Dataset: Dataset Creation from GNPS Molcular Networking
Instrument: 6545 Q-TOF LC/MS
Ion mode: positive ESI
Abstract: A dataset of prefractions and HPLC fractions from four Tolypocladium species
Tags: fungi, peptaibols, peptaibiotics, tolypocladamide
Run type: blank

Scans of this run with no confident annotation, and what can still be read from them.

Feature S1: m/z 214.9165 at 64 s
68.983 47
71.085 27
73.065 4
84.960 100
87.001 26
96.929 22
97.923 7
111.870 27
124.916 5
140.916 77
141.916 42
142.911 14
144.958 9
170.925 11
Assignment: Likely inorganic or metal-containing ion. Estimated probability 0.65.

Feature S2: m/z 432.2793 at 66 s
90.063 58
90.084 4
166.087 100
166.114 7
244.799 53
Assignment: Tentative composition C18H42NO10+. This scan alone may not settle the call. Much of the strong signal is not assigned to this ion.

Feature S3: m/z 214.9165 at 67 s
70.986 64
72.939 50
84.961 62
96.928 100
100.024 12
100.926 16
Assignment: Likely inorganic or metal-containing ion. Estimated probability 0.80.
